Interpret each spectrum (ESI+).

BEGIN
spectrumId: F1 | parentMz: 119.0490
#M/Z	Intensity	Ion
72.9370	39
75.0260	106
76.0254	45
77.0051	48
77.0227	57
91.0541	1000	C7H7+ (CO lost)
92.0573	51
115.9638	55
119.0490	332	precursor
END
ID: C8H7O+; most likely C8H6O as [M+H]+. No structure assigned. A better scan would help confirm this. Confidence 0.81. Elutes at 205 s.
Candidates, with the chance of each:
- Benzofuran, c1ccc2occc2c1 as [M+H]+ 0.19
- Phenylacetic acid, O=C(O)Cc1ccccc1 as [M+H-H2O]+ 0.03
- not listed 0.78

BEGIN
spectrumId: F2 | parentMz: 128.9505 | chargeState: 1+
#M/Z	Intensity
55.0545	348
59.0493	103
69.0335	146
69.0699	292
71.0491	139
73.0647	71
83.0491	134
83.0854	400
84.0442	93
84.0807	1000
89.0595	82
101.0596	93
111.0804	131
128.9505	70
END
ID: Unassigned. Elutes at 282 s.

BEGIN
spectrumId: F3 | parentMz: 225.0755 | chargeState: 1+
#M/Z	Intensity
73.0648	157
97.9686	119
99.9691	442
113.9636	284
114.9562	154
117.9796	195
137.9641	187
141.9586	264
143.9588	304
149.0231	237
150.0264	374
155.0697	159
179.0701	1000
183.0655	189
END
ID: C11H13O5+; most likely C11H12O5 as [M+H]+. No structure assigned. Much of the strong signal is not assigned to this ion. Elutes at 186 s.

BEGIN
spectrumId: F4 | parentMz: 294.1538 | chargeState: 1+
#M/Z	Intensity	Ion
115.0387	248	C5H7O3+
129.0179	181	C5H5O4+
133.0495	53	C5H9O4+
157.0493	1000	C7H9O4+
END
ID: Likely Triethyl citrate, CCOC(=O)CC(O)(CC(=O)OCC)C(=O)OCC (C12H20O7, [M+NH4]+). Likely class: Carboxylic acids and derivatives. Confidence 0.88. Elutes at 285 s.
Candidates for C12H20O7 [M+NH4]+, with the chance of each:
- Triethyl citrate, CCOC(=O)CC(O)(CC(=O)OCC)C(=O)OCC 0.88
- not listed 0.12

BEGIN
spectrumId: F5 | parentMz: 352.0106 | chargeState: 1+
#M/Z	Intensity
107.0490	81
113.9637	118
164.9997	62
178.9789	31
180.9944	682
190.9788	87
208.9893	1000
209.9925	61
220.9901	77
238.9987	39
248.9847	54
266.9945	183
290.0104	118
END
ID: Small ions: 107.0490 C7H7O+. Elutes at 222 s.

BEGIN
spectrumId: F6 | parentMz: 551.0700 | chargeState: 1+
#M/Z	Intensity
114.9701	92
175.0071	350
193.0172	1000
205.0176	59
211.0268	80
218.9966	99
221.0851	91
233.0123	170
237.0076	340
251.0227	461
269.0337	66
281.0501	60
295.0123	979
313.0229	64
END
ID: Formula candidates: C20H25O14P2+ (score 0.85, explains 88%). Under C20H25O14P2+: peaks explained: 313.0229 C9H15O8P2+, 295.0123 C9H13O7P2+, 269.0337 C8H15O6P2+, 251.0227 C8H13O5P2+, 233.0123 C8H11O4P2+, 218.9966 C7H9O4P2+, 205.0176 C7H11O3P2+, 193.0172 C6H11O3P2+, 114.9701 H5O3P2+. Elutes at 207 s.

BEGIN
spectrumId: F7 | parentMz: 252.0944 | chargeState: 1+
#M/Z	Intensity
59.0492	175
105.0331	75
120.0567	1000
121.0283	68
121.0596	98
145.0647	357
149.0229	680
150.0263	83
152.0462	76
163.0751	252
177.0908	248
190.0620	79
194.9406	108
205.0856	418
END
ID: Small ions: 59.0492 C3H7O+. Elutes at 357 s.

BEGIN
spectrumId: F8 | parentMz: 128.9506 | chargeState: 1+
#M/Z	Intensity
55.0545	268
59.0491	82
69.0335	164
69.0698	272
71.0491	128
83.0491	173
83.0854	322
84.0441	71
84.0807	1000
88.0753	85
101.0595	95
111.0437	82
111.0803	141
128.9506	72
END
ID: Not annotated. Elutes at 178 s.

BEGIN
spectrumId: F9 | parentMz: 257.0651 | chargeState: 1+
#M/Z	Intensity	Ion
107.0490	284	C7H7O+ hydroxybenzyl
119.0490	360	C8H7O+
137.0594	42	C8H9O2+
147.0438	1000	C9H7O2+
148.0471	52
175.0388	86	C10H7O3+ (CH6O4 lost)
END
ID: Likely Piscidic Acid, O=C(O)C(O)C(O)(Cc1ccc(O)cc1)C(=O)O (C11H12O7, [M+H]+). Confidence 0.72. Elutes at 202 s.
Candidates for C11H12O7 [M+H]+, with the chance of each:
- Piscidic Acid, O=C(O)C(O)C(O)(Cc1ccc(O)cc1)C(=O)O 0.72
- not listed 0.28

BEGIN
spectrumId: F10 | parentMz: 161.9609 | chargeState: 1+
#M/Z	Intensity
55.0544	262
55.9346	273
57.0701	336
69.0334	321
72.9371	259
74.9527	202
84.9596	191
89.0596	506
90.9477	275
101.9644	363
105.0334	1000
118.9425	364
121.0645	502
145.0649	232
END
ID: No confident match or formula. Elutes at 287 s.

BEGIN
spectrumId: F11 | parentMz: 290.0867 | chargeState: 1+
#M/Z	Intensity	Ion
75.0258	65
107.0481	70	C7H7O+
157.0836	532
163.0388	1000	C9H7O3+
166.9441	67
173.8877	62
191.0337	154	C10H7O4+ (CH9NO4 lost)
209.0440	148	C10H9O5+ (CH7NO3 lost)
239.8274	63
248.9227	61
END
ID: C11H16NO8+; most likely C11H12O8 as [M+NH4]+. No structure assigned. A better scan would help confirm this. Confidence 0.88. Elutes at 195 s.
Candidates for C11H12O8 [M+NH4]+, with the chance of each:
- Fukiic acid, O=C(O)C(O)C(O)(Cc1ccc(O)c(O)c1)C(=O)O 0.20
- not listed 0.80

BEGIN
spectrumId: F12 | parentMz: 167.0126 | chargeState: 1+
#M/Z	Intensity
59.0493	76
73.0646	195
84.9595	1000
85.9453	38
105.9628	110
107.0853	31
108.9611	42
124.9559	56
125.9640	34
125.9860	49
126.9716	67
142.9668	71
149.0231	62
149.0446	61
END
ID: Small ions: 59.0493 C3H7O+. Elutes at 178 s.

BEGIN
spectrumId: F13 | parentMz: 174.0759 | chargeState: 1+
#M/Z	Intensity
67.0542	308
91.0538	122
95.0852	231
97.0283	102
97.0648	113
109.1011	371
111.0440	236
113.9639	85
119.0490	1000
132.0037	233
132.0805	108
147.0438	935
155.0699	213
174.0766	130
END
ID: Tentative composition C7H12NO4+. Much of the strong signal is not assigned to this ion. Elutes at 204 s.

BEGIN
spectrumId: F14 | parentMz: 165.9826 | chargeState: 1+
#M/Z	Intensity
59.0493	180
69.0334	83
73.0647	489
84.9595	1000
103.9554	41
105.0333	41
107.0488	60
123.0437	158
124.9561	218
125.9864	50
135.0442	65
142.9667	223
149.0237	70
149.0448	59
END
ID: Reads as inorganic or metal-containing ion. A better scan would help confirm this. Confidence 0.78. Elutes at 190 s.

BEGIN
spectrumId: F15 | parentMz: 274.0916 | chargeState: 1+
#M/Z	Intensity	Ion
107.0490	275	C7H7O+
119.0489	271	C8H7O+
123.0439	164	C7H7O2+
147.0439	1000	C9H7O2+
148.0475	56
175.0389	115	C10H7O3+ (CH9NO4 lost)
177.0542	130	C10H9O3+ (CH7NO4 lost)
193.0493	253	C10H9O4+ (CH7NO3 lost)
194.9407	56
203.0342	30
221.0440	114	C11H9O5+ (2 H2O + NH3 lost)
END
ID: [M+NH4]+ of C11H12O7; a weak lead is Piscidic Acid, O=C(O)C(O)C(O)(Cc1ccc(O)cc1)C(=O)O or something close to it. Confidence 0.64. Elutes at 276 s.
Candidates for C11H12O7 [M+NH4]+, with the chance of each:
- Piscidic Acid, O=C(O)C(O)C(O)(Cc1ccc(O)cc1)C(=O)O 0.49
- O=C(O)Cc1ccc(O)c(C(O)C(O)C(=O)O)c1 0.05
- not listed 0.46

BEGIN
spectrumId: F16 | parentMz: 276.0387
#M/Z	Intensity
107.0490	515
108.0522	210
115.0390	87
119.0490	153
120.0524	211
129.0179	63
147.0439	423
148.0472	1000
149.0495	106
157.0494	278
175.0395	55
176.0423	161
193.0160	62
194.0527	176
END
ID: Small ions: 115.0390 C5H7O3+. Elutes at 205 s.

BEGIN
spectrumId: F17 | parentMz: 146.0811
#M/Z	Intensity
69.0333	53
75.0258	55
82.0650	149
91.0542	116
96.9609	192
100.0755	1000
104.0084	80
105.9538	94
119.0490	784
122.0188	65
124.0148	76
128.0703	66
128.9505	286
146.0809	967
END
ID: C6H12NO3+; most likely C6H11NO3 as [M+H]+. No structure assigned. Elutes at 231 s.

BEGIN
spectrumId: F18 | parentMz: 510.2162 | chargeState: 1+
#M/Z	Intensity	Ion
66.9500	52
69.0334	61	C4H5O+
97.0281	506	C5H5O2+
115.0390	52	C5H7O3+
146.0458	50
181.0499	88	C9H9O4+
181.0856	1000	C10H13O3+
182.0882	58
199.0959	387	C10H15O4+
209.0810	74	C11H13O4+
211.0594	387	C10H11O5+
223.0943	60
265.1076	69	C14H17O5+
265.9232	61
END
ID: C21H36NO13+; most likely C21H32O13 as [M+NH4]+. No structure assigned. Confidence 0.87. Elutes at 353 s.

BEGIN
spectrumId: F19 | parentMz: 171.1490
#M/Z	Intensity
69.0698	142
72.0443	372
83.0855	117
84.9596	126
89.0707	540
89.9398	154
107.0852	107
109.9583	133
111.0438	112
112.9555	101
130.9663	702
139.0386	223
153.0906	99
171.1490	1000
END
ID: The ion is C9H19N2O+. Elutes at 298 s.

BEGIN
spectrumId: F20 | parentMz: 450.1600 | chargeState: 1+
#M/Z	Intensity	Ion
57.0335	63	C3H5O+
69.0334	730	C4H5O+
85.0283	377	C4H5O2+
87.0438	454	C4H7O2+
95.0487	52	C6H7O+
97.0283	1000	C5H5O2+
115.0388	583	C5H7O3+
121.0280	75	C7H5O2+
127.0389	34
133.0494	176	C5H9O4+
139.0386	623	C7H7O3+
145.0482	32
150.0759	160	C5H12NO4+
350.9204	36
END
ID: [M+NH4]+ of C18H24O12; a weak lead is O=C(O)c1ccc(OC2OC(COC3OCC(O)(CO)C3O)C(O)C(O)C2O)cc1 or something close to it. Confidence 0.52. Elutes at 175 s.
Candidates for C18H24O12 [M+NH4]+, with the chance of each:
- Apiosylglucosyl 4-hydroxybenzoate, O=C(OC1OC(COC2OCC(O)(CO)C2O)C(O)C(O)C1O)c1ccc(O)cc1 0.24
- O=C(O)c1ccc(OC2OC(COC3OCC(O)(CO)C3O)C(O)C(O)C2O)cc1 0.10
- O=C(O)c1ccc(OC2OC(CO)C(O)C(O)C2OC2OCC(O)(CO)C2O)cc1 (in silico) 0.05
- not listed 0.61

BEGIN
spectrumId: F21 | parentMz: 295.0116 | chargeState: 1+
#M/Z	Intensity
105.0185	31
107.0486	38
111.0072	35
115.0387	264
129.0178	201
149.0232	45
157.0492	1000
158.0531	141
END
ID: Formula candidates: C9H11O9S+ (score 0.88, explains 77%). Top candidate: [M+H]+ of C9H10O9S. Under C9H11O9S+: assigned ions: 157.0492 C7H9O4+, 149.0232 C8H5O3+, 129.0178 C5H5O4+, 115.0387 C5H7O3+. Elutes at 216 s.

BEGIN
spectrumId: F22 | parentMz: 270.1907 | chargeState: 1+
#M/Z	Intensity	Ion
59.0494	637	C3H7O+
65.0328	34
89.0597	777	C4H9O2+
103.0752	1000	C5H11O2+
119.8545	41
133.0854	432	C6H13O3+
147.1019	76	C7H15O3+
239.8023	47
253.1655	90	C11H25O6+ (NH3 lost)
END
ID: Likely 2,5,8,11,14-Pentaoxahexadecan-16-ol, COCCOCCOCCOCCOCCO (C11H24O6, [M+NH4]+). Likely class: Organooxygen compounds. Confidence 0.90. Elutes at 199 s.
Candidates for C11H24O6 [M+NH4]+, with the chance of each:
- 2,5,8,11,14-Pentaoxahexadecan-16-ol, COCCOCCOCCOCCOCCO 0.90
- not listed 0.10

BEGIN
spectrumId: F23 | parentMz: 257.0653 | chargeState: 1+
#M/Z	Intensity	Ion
107.0490	269	C7H7O+ hydroxybenzyl
119.0490	451	C8H7O+
137.0592	47	C8H9O2+
147.0437	1000	C9H7O2+
163.0749	46
175.0385	102	C10H7O3+ (CH6O4 lost)
END
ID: Likely Piscidic Acid, O=C(O)C(O)C(O)(Cc1ccc(O)cc1)C(=O)O (C11H12O7, [M+H]+). Likely class: Phenylpropanoic acids. Confidence 0.72. Elutes at 245 s.
Candidates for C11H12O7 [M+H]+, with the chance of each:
- Piscidic Acid, O=C(O)C(O)C(O)(Cc1ccc(O)cc1)C(=O)O 0.72
- not listed 0.28

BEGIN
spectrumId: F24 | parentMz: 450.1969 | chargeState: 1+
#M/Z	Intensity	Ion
69.0335	607	C4H5O+
85.0283	410	C4H5O2+
87.0439	357	C4H7O2+
97.0283	1000	C5H5O2+
115.0389	446	C5H7O3+
121.0646	159	C8H9O+
127.0388	48	C6H7O3+
133.0495	160	C5H9O4+
145.0506	50
145.0648	334	C10H9O+
150.0757	145	C5H12NO4+
163.0756	194	C10H11O2+
175.0756	140	C11H11O2+
217.0857	224	C13H13O3+
END
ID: [M+NH4]+ of C19H28O11; probably osmanthuside H, OCC1(O)COC(OCC2OC(OCCc3ccc(O)cc3)C(O)C(O)C2O)C1O or a near isomer. Likely class: Phenols. Confidence 0.89. Elutes at 291 s.

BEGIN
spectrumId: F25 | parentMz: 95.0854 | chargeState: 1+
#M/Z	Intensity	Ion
55.0544	63	C4H7+ (C3H4 lost)
64.0699	56
65.0383	64	C5H5+ (C2H6 lost)
67.0543	992	C5H7+ (C2H4 lost)
68.0492	73
76.0254	54
77.0051	81
77.0227	104
77.0383	109
82.0135	60
93.0699	91
95.0854	1000	precursor
END
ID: The ion is C7H11+. A better scan would help confirm this. Confidence 0.98. Elutes at 239 s.

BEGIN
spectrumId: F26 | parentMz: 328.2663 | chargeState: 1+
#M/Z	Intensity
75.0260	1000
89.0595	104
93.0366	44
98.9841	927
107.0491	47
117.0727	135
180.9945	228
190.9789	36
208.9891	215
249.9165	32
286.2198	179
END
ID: Precursor loses C3H6 to 286.2198. Small ions: 89.0595 C4H9O2+. Elutes at 197 s.

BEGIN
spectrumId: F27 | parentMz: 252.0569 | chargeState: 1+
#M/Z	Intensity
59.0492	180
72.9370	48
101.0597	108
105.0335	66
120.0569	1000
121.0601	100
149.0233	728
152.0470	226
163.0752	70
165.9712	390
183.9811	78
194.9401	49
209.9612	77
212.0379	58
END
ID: Unknown. Elutes at 176 s.

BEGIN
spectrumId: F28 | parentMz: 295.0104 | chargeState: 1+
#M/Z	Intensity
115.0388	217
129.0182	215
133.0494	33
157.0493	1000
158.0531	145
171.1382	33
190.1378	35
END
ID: Small ions: 115.0388 C5H7O3+. Formula candidates: C9H11O9S+ (score 0.13, explains 68%). Elutes at 248 s.

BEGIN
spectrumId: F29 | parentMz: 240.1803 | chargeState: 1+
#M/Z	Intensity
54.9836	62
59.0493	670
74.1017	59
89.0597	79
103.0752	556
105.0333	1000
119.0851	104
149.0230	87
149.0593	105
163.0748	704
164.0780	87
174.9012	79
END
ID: The ion is C10H26NO5+. Elutes at 270 s.

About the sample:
Listed for the study as a whole: Aspergillaceae sp., Meruliaceae sp.
Mass spectrometer: Q Exactive Plus
Preparation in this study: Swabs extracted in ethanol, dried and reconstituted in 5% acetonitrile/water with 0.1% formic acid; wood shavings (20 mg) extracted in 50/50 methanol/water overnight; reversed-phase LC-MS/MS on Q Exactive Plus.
Material: unwetted wood shavings
Extract: 50/50 methanol/water
Study: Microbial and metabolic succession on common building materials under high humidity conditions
Tags: metabolomics, built environment, wood
MassIVE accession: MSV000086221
